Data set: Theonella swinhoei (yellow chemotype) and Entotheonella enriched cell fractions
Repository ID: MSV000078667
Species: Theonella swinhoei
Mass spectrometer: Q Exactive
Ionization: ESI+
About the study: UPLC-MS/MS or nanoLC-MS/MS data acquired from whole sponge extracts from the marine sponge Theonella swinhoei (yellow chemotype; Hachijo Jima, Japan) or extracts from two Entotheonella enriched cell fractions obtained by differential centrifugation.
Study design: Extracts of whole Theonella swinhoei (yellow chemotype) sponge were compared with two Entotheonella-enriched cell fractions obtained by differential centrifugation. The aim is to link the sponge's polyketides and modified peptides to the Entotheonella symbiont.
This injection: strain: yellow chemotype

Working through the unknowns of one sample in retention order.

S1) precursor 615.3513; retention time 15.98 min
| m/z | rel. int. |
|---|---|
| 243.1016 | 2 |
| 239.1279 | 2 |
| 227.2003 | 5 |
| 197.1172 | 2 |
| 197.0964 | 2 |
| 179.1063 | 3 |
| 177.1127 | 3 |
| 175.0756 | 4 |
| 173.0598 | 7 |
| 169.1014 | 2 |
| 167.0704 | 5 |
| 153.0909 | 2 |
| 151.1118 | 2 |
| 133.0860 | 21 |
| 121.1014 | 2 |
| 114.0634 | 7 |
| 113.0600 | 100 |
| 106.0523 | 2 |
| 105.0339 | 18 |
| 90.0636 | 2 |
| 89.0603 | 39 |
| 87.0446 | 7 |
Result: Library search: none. Candidate ion formulas, none certain: C35H51O9+ (93% of fragment height); C33H52NaO9+ (93% of fragment height). Low-mass fragments fit 89.0603 C4H9O2+, 87.0446 C4H7O2+.

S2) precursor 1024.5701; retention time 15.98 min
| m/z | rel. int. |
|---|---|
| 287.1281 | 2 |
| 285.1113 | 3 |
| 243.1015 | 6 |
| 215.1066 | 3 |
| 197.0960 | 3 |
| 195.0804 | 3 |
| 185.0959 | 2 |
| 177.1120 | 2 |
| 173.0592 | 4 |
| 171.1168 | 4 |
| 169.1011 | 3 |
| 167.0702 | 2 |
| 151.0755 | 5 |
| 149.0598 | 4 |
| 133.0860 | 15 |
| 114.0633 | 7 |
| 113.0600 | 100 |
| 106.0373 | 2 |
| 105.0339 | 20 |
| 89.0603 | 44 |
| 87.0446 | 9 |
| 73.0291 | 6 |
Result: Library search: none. No formula scored well. Low-mass fragments fit 89.0603 C4H9O2+, 87.0446 C4H7O2+, 73.0291 C3H5O2+.

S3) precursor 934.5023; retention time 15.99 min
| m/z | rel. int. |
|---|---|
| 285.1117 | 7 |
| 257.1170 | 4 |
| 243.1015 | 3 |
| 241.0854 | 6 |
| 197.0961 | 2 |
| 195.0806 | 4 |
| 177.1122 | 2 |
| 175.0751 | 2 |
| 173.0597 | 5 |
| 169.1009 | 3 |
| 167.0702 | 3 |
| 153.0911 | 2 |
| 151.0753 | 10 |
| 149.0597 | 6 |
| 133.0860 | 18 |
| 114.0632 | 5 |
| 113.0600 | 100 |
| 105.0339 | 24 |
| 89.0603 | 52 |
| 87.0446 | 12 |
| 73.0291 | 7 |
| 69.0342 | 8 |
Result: Best ion formula, uncertain: C45H76NO19+. Confidence 0.53.
Assigned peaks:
69.0342 C4H5O+
73.0291 C3H5O2+
87.0446 C4H7O2+
89.0603 C4H9O2+
105.0339 C7H5O+
113.0600 C6H9O2+
149.0597 C9H9O2+
151.0753 C9H11O2+
195.0806 C14H11O+
241.0854 C15H13O3+
257.1170 C16H17O3+
285.1117 C17H17O4+

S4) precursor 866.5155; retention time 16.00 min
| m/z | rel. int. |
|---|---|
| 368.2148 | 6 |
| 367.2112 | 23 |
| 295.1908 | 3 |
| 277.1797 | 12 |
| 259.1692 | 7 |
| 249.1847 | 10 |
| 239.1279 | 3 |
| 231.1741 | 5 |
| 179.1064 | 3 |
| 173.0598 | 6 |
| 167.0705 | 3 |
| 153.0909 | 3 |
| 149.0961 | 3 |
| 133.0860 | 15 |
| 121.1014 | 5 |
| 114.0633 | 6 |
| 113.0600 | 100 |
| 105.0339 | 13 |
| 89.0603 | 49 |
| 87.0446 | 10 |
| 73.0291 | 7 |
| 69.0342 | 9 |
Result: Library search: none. No formula scored well. Low-mass fragments fit 89.0603 C4H9O2+, 87.0446 C4H7O2+, 73.0291 C3H5O2+.

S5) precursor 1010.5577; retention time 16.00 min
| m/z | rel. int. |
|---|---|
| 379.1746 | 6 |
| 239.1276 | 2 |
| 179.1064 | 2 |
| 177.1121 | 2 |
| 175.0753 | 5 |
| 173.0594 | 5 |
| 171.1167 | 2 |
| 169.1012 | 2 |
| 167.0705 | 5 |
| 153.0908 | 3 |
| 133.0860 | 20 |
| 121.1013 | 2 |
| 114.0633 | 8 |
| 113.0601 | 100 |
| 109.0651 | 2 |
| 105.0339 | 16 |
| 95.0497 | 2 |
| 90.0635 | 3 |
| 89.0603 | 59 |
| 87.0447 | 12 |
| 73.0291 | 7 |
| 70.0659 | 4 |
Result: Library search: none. No formula scored well. Low-mass fragments fit 89.0603 C4H9O2+, 87.0447 C4H7O2+, 73.0291 C3H5O2+.

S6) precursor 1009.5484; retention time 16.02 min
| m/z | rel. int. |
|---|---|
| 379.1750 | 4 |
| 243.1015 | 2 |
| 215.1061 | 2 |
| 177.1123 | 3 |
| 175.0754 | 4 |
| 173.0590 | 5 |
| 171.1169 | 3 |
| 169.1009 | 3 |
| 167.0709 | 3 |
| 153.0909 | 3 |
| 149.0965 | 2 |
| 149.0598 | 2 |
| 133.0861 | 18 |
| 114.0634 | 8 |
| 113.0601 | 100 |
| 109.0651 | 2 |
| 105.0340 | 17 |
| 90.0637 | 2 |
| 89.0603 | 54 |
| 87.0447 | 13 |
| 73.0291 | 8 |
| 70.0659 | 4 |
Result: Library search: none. No formula scored well. Low-mass fragments fit 89.0603 C4H9O2+, 87.0447 C4H7O2+, 73.0291 C3H5O2+.

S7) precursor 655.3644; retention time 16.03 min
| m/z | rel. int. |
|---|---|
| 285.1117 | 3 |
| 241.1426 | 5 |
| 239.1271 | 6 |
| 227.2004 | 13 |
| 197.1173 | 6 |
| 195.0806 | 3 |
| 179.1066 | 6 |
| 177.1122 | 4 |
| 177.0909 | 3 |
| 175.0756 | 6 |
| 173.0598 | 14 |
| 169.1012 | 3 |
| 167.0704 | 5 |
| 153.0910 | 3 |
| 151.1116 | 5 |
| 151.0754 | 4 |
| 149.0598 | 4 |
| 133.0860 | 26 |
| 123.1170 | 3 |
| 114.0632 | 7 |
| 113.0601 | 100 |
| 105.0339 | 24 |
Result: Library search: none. Candidate ion formulas, none certain: C41H51O7+ (96% of fragment height); C34H55O12+ (96% of fragment height).

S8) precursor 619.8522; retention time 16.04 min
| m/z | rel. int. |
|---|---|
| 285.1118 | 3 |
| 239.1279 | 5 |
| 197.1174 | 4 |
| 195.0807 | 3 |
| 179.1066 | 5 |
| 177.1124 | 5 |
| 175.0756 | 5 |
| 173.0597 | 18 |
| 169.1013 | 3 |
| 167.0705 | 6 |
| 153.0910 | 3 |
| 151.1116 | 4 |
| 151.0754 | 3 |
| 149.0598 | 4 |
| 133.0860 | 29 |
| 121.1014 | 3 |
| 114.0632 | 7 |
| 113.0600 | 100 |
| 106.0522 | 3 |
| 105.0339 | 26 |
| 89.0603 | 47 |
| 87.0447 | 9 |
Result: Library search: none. No formula scored well. Low-mass fragments fit 89.0603 C4H9O2+, 87.0447 C4H7O2+.

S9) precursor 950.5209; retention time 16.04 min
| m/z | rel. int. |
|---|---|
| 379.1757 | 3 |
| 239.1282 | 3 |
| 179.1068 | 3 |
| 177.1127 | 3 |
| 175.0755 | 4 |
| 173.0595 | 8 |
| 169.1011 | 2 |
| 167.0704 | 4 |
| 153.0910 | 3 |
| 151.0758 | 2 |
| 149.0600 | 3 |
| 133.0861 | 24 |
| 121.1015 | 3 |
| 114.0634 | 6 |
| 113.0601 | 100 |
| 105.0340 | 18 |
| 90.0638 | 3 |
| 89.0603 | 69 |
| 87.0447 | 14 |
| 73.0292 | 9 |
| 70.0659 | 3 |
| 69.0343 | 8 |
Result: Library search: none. No formula scored well. Low-mass fragments fit 89.0603 C4H9O2+, 87.0447 C4H7O2+, 73.0292 C3H5O2+.

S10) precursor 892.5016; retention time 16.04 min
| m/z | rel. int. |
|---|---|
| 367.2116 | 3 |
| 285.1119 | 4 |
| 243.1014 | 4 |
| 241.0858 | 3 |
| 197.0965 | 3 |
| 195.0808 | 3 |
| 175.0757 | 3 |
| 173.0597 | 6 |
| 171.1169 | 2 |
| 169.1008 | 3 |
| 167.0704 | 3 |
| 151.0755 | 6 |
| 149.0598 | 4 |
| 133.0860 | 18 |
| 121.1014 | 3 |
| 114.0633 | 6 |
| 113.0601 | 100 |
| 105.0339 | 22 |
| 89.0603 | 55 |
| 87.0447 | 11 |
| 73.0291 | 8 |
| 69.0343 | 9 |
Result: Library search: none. No formula scored well. Low-mass fragments fit 89.0603 C4H9O2+, 87.0447 C4H7O2+, 73.0291 C3H5O2+.

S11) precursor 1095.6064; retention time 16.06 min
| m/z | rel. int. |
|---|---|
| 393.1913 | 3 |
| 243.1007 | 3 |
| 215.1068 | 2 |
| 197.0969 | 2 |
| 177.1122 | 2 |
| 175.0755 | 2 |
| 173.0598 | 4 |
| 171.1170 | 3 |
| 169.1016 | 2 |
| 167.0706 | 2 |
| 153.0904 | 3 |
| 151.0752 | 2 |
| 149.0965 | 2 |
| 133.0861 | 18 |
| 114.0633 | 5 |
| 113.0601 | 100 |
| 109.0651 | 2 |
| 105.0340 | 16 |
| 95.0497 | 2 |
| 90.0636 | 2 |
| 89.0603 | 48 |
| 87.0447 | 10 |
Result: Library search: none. No formula scored well. Low-mass fragments fit 89.0603 C4H9O2+, 87.0447 C4H7O2+.

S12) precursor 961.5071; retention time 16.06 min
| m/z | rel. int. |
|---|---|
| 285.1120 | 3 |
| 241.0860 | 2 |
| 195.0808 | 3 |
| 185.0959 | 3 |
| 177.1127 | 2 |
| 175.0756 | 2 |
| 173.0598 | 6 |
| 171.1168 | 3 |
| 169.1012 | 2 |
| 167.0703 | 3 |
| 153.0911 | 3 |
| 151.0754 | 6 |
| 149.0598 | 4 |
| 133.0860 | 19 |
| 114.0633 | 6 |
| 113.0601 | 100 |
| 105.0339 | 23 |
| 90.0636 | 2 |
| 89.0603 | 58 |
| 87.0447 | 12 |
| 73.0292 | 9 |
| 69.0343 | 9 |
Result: Best ion formula, uncertain: C47H77O20+. This spectrum alone may not be enough to confirm it. Confidence 0.73.
Assigned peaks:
69.0343 C4H5O+
73.0292 C3H5O2+
87.0447 C4H7O2+
89.0603 C4H9O2+
105.0339 C7H5O+
113.0601 C6H9O2+
149.0598 C9H9O2+
151.0754 C9H11O2+

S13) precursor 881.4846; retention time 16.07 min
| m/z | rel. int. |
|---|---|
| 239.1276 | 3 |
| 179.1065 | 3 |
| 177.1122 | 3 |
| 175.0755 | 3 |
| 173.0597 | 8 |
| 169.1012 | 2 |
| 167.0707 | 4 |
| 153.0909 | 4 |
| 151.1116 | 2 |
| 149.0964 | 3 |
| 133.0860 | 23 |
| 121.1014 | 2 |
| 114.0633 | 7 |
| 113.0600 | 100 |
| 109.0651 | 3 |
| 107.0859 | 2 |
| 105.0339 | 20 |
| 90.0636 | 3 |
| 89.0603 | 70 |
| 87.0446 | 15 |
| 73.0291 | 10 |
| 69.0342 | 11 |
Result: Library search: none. No formula scored well. Low-mass fragments fit 89.0603 C4H9O2+, 87.0446 C4H7O2+, 73.0291 C3H5O2+.

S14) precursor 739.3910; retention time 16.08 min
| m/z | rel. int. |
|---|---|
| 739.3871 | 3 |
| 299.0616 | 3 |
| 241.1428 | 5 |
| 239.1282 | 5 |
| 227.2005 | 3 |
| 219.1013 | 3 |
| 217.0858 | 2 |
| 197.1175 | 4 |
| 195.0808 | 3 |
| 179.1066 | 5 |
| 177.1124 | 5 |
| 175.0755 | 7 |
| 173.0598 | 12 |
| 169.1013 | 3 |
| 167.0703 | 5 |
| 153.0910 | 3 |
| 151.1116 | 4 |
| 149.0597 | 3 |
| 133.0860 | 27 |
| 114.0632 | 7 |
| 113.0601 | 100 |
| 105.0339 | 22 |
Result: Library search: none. Candidate ion formulas, none certain: C38H59O14+ (95% of fragment height).

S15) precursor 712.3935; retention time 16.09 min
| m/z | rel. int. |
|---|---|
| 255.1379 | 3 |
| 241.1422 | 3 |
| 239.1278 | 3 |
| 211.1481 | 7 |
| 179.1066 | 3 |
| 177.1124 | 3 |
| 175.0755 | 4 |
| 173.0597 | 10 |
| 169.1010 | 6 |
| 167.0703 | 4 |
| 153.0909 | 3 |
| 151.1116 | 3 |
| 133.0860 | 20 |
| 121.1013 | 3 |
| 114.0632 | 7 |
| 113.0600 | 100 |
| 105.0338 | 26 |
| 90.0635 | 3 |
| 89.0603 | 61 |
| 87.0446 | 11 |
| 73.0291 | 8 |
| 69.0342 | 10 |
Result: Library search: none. Candidate ion formulas, none certain: C36H58NO13+ (93% of fragment height). Low-mass fragments fit 89.0603 C4H9O2+, 87.0446 C4H7O2+, 73.0291 C3H5O2+.

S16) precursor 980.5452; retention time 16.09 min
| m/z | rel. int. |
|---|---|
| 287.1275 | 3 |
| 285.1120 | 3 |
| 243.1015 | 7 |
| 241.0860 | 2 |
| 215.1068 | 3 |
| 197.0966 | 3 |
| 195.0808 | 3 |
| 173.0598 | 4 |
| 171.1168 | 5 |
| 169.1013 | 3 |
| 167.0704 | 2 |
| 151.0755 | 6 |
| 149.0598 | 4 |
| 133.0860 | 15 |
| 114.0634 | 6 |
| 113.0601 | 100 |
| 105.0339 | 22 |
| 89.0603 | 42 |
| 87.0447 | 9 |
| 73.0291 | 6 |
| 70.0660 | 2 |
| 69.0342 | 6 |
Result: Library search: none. No formula scored well. Low-mass fragments fit 89.0603 C4H9O2+, 87.0447 C4H7O2+, 73.0291 C3H5O2+.

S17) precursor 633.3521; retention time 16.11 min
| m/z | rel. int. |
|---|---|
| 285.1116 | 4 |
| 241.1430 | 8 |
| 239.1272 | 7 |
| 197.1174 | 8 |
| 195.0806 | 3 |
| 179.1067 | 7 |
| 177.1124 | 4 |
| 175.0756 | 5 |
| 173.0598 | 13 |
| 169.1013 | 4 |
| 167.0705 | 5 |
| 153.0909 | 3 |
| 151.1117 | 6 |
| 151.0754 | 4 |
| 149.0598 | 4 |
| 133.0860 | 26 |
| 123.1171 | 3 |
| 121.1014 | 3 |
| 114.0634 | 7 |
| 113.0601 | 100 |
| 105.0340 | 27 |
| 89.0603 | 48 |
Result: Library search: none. Candidate ion formulas, none certain: C31H53O13+ (96% of fragment height). Low-mass fragments fit 89.0603 C4H9O2+.

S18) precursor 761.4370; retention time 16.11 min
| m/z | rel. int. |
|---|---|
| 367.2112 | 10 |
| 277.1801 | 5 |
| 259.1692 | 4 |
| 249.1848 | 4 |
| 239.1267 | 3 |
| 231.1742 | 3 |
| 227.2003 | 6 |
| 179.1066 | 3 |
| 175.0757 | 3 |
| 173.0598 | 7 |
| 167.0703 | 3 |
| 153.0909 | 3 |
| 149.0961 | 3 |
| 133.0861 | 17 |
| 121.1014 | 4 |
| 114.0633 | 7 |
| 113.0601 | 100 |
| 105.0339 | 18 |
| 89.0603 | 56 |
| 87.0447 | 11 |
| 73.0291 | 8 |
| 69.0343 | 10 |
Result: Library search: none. No formula scored well. Low-mass fragments fit 89.0603 C4H9O2+, 87.0447 C4H7O2+, 73.0291 C3H5O2+.

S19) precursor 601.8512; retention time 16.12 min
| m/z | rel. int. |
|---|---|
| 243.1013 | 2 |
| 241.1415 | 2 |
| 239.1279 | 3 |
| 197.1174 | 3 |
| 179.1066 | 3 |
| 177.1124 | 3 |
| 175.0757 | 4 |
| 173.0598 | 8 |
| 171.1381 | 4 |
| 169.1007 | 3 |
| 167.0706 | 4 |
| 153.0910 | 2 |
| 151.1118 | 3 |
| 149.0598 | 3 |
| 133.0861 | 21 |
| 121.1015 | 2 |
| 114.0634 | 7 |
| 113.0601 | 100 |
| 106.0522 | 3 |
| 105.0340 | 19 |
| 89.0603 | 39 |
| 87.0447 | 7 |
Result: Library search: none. No formula scored well. Low-mass fragments fit 89.0603 C4H9O2+, 87.0447 C4H7O2+.

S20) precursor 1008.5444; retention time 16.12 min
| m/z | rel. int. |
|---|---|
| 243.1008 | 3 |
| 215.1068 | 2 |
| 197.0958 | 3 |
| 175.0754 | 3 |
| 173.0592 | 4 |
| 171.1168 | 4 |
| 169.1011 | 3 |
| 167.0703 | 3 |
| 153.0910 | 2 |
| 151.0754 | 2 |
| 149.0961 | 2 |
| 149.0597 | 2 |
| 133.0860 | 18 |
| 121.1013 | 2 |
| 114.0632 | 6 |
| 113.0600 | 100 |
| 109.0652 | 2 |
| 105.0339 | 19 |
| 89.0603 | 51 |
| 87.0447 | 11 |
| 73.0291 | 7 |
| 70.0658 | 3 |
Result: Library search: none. No formula scored well. Low-mass fragments fit 89.0603 C4H9O2+, 87.0447 C4H7O2+, 73.0291 C3H5O2+.

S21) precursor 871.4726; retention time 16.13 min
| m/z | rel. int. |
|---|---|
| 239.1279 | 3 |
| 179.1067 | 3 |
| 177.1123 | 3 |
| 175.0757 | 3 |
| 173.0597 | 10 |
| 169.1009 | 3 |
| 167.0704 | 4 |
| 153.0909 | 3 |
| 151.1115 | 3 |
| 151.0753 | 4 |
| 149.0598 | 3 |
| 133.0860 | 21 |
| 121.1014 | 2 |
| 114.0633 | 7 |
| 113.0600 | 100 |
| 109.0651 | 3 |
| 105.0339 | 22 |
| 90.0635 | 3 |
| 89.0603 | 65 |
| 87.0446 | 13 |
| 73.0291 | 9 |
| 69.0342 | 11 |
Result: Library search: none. No formula scored well. Low-mass fragments fit 89.0603 C4H9O2+, 87.0446 C4H7O2+, 73.0291 C3H5O2+.

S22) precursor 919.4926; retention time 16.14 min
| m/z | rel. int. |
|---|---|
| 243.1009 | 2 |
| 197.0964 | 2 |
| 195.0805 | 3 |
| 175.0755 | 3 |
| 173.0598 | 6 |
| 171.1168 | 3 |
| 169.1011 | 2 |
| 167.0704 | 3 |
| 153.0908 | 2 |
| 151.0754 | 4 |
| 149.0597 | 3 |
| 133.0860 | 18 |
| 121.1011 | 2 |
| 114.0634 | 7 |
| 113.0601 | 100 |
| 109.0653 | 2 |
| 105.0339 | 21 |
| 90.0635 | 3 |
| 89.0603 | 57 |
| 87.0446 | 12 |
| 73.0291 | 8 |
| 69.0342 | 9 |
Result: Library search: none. No formula scored well. Low-mass fragments fit 89.0603 C4H9O2+, 87.0446 C4H7O2+, 73.0291 C3H5O2+.
